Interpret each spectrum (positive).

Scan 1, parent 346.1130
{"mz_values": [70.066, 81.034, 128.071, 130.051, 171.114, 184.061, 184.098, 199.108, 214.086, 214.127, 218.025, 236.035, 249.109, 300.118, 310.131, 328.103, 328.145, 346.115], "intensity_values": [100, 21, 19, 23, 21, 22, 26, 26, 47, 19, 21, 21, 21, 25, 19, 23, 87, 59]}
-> Losses from the precursor: H2O to 328.103, C6H10O5 to 184.061. By mass alone: 171.114 C8H15N2O2+, 130.051 C5H8NO3+, 128.071 C6H10NO2+, 81.034 C5H5O+, 70.066 C4H8N+. No formula scored well. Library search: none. RT 177 s.

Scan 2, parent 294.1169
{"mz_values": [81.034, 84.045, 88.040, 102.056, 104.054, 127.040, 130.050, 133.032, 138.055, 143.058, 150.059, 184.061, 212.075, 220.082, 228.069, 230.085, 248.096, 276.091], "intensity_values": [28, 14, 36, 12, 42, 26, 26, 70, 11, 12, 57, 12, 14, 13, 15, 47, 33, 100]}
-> By mass alone: 138.055 C7H8NO2+, 130.050 C5H8NO3+, 127.040 C6H7O3+, 102.056 C4H8NO2+, 88.040 C3H6NO2+, 84.045 C4H6NO+, 81.034 C5H5O+. No formula scored well. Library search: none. RT 175 s.

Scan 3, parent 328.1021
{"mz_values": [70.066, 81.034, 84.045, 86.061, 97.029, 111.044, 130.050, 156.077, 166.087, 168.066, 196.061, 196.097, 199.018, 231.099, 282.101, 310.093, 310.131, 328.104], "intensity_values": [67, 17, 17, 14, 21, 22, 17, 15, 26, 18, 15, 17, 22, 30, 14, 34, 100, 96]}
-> Best ion formula, uncertain: C14H18NO8+. The call may need more than this one scan. Estimated probability 0.65. RT 177 s.
Structure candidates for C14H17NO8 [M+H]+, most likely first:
  O=C(O)CCC(NC(Cc1ccc(O)c(O)c1)C(=O)O)C(=O)O, p=0.35
  not listed, p=0.65
Peaks:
  328.104 = C14H18NO8+ (precursor)
  310.093 = C14H16NO7+ loss of H2O
  196.097 = C10H14NO3+
  196.061 = C9H10NO4+
  168.066 = C8H10NO3+
  166.087 = C9H12NO2+
  130.050 = C5H8NO3+
  111.044 = C6H7O2+
  97.029 = C5H5O2+
  86.061 = C4H8NO+
  84.045 = C4H6NO+
  81.034 = C5H5O+
  70.066 = C4H8N+

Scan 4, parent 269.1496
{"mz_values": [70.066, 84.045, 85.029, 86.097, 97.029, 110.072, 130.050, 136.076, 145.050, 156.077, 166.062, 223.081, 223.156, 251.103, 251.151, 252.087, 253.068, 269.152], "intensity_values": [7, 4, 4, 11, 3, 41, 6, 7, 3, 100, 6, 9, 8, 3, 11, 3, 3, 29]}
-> By mass alone: 136.076 C8H10NO+, 130.050 C5H8NO3+, 110.072 C5H8N3+, 86.097 C5H12N+, 70.066 C4H8N+. No formula scored well. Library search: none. RT 176 s.

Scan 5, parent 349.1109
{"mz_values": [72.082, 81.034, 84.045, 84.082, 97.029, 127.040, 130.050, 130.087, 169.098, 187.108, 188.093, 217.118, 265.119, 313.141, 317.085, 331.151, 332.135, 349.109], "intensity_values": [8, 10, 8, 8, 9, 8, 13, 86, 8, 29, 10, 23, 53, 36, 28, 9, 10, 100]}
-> Losses from the precursor: CH4O to 317.085. By mass alone: 169.098 C8H13N2O2+, 130.087 C6H12NO2+, 130.050 C5H8NO3+, 127.040 C6H7O3+, 97.029 C5H5O2+, 84.082 C5H10N+, 84.045 C4H6NO+, 81.034 C5H5O+, 72.082 C4H10N+. No formula scored well. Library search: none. RT 176 s.

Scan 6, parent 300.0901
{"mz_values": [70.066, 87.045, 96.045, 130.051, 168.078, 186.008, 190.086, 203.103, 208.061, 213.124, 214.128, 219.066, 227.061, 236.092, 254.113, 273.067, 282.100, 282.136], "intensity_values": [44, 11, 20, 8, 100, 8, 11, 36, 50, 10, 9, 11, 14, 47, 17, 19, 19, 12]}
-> By mass alone: 130.051 C5H8NO3+, 96.045 C5H6NO+, 87.045 C4H7O2+, 70.066 C4H8N+. No formula scored well. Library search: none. RT 175 s.

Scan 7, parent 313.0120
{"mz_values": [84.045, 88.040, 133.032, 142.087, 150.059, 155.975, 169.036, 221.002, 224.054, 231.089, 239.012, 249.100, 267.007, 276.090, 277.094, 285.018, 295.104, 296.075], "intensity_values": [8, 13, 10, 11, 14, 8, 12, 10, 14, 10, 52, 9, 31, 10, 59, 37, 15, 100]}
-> Losses from the precursor: CO to 285.018, CH2O2 to 267.007, C2H2O3 to 239.012. By mass alone: 88.040 C3H6NO2+, 84.045 C4H6NO+. No formula scored well. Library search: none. RT 176 s.

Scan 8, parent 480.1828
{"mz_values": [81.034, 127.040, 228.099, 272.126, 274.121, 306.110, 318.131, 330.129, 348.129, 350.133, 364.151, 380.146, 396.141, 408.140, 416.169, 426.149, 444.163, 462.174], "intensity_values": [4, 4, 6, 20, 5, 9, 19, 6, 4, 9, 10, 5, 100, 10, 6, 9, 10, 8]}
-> Likely formula C18H29N3O12 ([M+H]+, ion C18H30N3O12+). Estimated probability 0.72. RT 175 s.
Peaks:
  462.174 = C18H28N3O11+ loss of H2O
  444.163 = C18H26N3O10+ loss of 2 H2O
  416.169 = C17H26N3O9+ loss of CH2O2 + H2O
  408.140 = C15H24N2O11+•
  396.141 = C17H22N3O8+ loss of CH8O4
  380.146 = C17H22N3O7+
  364.151 = C17H22N3O6+
  318.131 = C12H20N3O7+
  272.126 = C11H18N3O5+
  228.099 = C9H14N3O4+

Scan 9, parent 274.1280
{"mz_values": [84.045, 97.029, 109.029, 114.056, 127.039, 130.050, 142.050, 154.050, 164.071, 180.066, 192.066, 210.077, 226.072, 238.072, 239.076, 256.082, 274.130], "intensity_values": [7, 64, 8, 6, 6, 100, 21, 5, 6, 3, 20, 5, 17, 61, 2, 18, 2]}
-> Best ion formula, uncertain: C12H20NO6+. Estimated probability 0.90. RT 176 s.
Peaks:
  274.130 = C12H20NO6+ (precursor)
  226.072 = C10H12NO5+ loss of C2H8O
  210.077 = C10H12NO4+ loss of C2H8O2
  192.066 = C10H10NO3+ loss of C2H10O3
  164.071 = C9H10NO2+
  154.050 = C7H8NO3+
  142.050 = C6H8NO3+
  130.050 = C5H8NO3+
  127.039 = C6H7O3+
  114.056 = C5H8NO2+
  109.029 = C6H5O2+
  97.029 = C5H5O2+
  84.045 = C4H6NO+

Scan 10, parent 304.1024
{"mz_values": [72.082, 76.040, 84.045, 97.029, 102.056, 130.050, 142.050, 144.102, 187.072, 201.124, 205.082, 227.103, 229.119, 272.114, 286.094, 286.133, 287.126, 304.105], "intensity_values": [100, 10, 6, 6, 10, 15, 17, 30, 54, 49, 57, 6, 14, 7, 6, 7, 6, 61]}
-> Losses from the precursor: C6H10O5 to 142.050. By mass alone: 144.102 C7H14NO2+, 142.050 C6H8NO3+, 130.050 C5H8NO3+, 102.056 C4H8NO2+, 97.029 C5H5O2+, 84.045 C4H6NO+, 76.040 C2H6NO2+, 72.082 C4H10N+. No formula scored well. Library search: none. RT 175 s.

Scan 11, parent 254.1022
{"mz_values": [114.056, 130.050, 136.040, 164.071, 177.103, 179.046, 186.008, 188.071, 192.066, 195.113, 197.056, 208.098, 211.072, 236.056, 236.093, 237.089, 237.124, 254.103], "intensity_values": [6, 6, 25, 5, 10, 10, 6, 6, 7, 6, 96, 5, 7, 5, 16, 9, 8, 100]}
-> Best ion formula, uncertain: C12H16NO5+. A better scan would help confirm this. RT 176 s.

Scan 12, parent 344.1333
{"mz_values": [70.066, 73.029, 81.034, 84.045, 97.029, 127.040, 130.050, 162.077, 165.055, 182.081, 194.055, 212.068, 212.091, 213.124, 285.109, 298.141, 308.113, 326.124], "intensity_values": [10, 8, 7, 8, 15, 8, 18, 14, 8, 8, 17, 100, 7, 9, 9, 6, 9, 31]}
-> Losses from the precursor: H2O to 326.124. By mass alone: 162.077 C6H12NO4+, 130.050 C5H8NO3+, 127.040 C6H7O3+, 97.029 C5H5O2+, 84.045 C4H6NO+, 81.034 C5H5O+, 73.029 C3H5O2+, 70.066 C4H8N+. No formula scored well. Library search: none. RT 175 s.

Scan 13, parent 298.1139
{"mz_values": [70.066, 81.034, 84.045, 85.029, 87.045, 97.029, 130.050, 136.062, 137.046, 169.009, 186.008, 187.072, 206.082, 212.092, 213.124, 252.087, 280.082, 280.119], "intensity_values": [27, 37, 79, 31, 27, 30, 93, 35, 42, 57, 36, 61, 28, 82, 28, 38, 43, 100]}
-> Losses from the precursor: C6H10O5 to 136.062. By mass alone: 137.046 C5H5N4O+, 136.062 C5H6N5+, 130.050 C5H8NO3+, 97.029 C5H5O2+, 87.045 C4H7O2+, 85.029 C4H5O2+, 84.045 C4H6NO+, 81.034 C5H5O+, 70.066 C4H8N+. No formula scored well. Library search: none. RT 177 s.

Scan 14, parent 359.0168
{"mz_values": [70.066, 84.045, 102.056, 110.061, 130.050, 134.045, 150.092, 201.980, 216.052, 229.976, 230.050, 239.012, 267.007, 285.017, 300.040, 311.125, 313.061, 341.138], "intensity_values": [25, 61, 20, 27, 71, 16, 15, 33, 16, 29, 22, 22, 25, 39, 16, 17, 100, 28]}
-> Losses from the precursor: C2H2O3 to 285.017, C5H7NO3 to 229.976. By mass alone: 150.092 C9H12NO+, 130.050 C5H8NO3+, 110.061 C6H8NO+, 102.056 C4H8NO2+, 84.045 C4H6NO+, 70.066 C4H8N+. No formula scored well. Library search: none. RT 175 s.

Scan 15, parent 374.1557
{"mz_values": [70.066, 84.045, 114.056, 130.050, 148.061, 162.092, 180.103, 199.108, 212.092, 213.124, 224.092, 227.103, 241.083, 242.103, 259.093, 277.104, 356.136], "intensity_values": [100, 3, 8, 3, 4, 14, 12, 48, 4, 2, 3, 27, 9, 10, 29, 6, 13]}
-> Tentatively Pro-Glu-Glu, O=C(O)CCC(NC(=O)C(CCC(=O)O)NC(=O)C1CCCN1)C(=O)O or a related isomer (C15H23N3O8, [M+H]+). Estimated probability 0.52. RT 175 s.
Structure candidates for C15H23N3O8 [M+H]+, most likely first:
  Pro-Glu-Glu, O=C(O)CCC(NC(=O)C(CCC(=O)O)NC(=O)C1CCCN1)C(=O)O, p=0.29
  not listed, p=0.71
Peaks:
  277.104 = C10H17N2O7+ loss of C5H7NO
  259.093 = C10H15N2O6+
  242.103 = C11H16NO5+
  241.083 = C10H13N2O5+
  227.103 = C10H15N2O4+
  199.108 = C9H15N2O3+
  180.103 = C10H14NO2+
  162.092 = C10H12NO+
  148.061 = C5H10NO4+
  114.056 = C5H8NO2+
  70.066 = C4H8N+

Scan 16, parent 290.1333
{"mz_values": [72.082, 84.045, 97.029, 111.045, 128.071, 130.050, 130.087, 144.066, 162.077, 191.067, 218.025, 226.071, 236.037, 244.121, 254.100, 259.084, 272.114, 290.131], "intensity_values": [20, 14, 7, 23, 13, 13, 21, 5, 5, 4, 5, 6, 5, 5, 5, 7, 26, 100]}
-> By mass alone: 162.077 C6H12NO4+, 144.066 C6H10NO3+, 130.087 C6H12NO2+, 130.050 C5H8NO3+, 128.071 C6H10NO2+, 111.045 C6H7O2+, 97.029 C5H5O2+, 84.045 C4H6NO+, 72.082 C4H10N+. No formula scored well. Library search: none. RT 176 s.

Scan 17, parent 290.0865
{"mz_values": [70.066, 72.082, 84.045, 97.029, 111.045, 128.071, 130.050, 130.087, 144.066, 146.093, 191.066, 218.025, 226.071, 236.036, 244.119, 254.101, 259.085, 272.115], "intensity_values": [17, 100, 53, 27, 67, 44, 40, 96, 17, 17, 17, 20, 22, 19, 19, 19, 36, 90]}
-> Best ion formula, uncertain: C11H16NO8+. This ion alone may not settle the call. Estimated probability 0.77. RT 177 s.
Peaks:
  144.066 = C6H10NO3+
  130.087 = C6H12NO2+
  130.050 = C5H8NO3+
  128.071 = C6H10NO2+
  111.045 = C6H7O2+
  97.029 = C5H5O2+
  84.045 = C4H6NO+
  72.082 = C4H10N+
  70.066 = C4H8N+

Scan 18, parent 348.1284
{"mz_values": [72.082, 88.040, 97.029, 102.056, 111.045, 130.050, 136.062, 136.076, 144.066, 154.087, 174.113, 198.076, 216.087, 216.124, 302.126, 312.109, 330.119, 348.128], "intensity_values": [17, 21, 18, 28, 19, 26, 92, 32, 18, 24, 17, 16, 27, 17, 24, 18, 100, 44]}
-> Best ion formula, uncertain: C14H22NO9+. This ion alone may not settle the call. Estimated probability 0.78. RT 176 s.
Peaks:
  348.128 = C14H22NO9+ (precursor)
  330.119 = C14H20NO8+ loss of H2O
  312.109 = C14H18NO7+ loss of 2 H2O
  216.124 = C10H18NO4+
  216.087 = C9H14NO5+
  198.076 = C9H12NO4+
  174.113 = C8H16NO3+
  154.087 = C8H12NO2+
  144.066 = C6H10NO3+
  136.076 = C8H10NO+
  136.062 = C4H10NO4+
  130.050 = C5H8NO3+
  111.045 = C6H7O2+
  102.056 = C4H8NO2+
  97.029 = C5H5O2+
  88.040 = C3H6NO2+
  72.082 = C4H10N+

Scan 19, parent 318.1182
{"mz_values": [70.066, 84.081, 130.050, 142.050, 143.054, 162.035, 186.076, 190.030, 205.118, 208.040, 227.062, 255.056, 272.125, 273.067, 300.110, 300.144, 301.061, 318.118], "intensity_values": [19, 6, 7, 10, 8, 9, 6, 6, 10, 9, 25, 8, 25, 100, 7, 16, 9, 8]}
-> Best ion formula, uncertain: C13H20NO8+. This ion alone may not settle the call. Some main peaks are unassigned, so the spectrum may be mixed. RT 176 s.

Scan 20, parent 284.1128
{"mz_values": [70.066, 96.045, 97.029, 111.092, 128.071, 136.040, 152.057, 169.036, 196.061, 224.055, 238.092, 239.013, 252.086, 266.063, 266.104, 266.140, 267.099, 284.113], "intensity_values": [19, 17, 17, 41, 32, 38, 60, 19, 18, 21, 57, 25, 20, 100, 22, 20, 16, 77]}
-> Best ion formula, uncertain: C13H18NO6+. This ion alone may not settle the call. RT 176 s.

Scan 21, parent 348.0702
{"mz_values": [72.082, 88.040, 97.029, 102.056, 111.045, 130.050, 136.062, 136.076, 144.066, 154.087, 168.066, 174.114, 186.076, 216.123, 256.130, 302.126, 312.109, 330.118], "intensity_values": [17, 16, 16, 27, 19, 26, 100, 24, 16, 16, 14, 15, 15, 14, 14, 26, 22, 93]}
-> Tentatively adenosine 5'-monophosphate, Nc1ncnc2c1ncn2C1OC(COP(=O)(O)O)C(O)C1O or a related isomer (C10H14N5O7P, [M+H]+). Estimated probability 0.52. RT 177 s.
Structure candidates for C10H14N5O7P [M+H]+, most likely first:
  adenosine 5'-monophosphate, Nc1ncnc2c1ncn2C1OC(COP(=O)(O)O)C(O)C1O, p=0.32
  2'-Adenylic acid, Nc1ncnc2c1ncn2C1OC(CO)C(O)C1OP(=O)(O)O, p=0.06
  3'-AMP, Nc1ncnc2c1ncn2C1OC(CO)C(OP(=O)(O)O)C1O, p=0.05
  not listed, p=0.57
Peaks:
  168.066 = C8H10NO3+
  154.087 = C8H12NO2+
  144.066 = C6H10NO3+
  136.062 = C5H6N5+
  130.050 = C5H8NO3+
  111.045 = C6H7O2+
  102.056 = C4H8NO2+
  97.029 = C5H5O2+
  88.040 = C3H6NO2+
  72.082 = C4H10N+

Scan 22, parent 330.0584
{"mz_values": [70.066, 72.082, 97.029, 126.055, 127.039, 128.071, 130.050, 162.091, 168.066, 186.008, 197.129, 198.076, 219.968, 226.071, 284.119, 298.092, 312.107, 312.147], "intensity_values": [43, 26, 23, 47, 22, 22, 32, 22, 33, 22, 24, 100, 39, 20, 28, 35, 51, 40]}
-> By mass alone: 130.050 C5H8NO3+, 126.055 C6H8NO2+, 97.029 C5H5O2+, 72.082 C4H10N+, 70.066 C4H8N+. No formula scored well. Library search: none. RT 176 s.

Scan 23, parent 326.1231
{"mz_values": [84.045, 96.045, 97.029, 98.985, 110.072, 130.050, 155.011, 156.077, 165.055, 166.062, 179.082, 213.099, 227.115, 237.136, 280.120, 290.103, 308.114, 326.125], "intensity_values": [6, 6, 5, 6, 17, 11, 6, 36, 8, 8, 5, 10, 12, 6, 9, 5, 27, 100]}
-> Best ion formula, uncertain: C15H20NO7+. A better scan would help confirm this. RT 177 s.

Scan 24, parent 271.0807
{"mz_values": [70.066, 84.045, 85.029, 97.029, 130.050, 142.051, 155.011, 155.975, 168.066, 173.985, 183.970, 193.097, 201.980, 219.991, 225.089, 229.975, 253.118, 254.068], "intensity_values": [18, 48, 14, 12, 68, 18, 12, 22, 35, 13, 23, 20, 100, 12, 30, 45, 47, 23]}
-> By mass alone: 168.066 C8H10NO3+, 142.051 C6H8NO3+, 130.050 C5H8NO3+, 97.029 C5H5O2+, 85.029 C4H5O2+, 84.045 C4H6NO+, 70.066 C4H8N+. No formula scored well. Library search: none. RT 174 s.

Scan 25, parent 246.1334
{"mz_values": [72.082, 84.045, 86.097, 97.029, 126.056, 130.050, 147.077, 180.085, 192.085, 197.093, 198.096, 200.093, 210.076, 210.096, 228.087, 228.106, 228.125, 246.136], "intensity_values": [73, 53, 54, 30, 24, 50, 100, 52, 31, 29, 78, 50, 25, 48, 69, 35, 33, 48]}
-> Losses from the precursor: H2O to 228.125, C2H6O to 200.093. By mass alone: 130.050 C5H8NO3+, 126.056 C6H8NO2+, 97.029 C5H5O2+, 86.097 C5H12N+, 84.045 C4H6NO+, 72.082 C4H10N+. No formula scored well. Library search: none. RT 175 s.

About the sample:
Source given for the study: cereal vinegar sediment (food)
Mass spectrometer: Q Exactive HF-X
Sample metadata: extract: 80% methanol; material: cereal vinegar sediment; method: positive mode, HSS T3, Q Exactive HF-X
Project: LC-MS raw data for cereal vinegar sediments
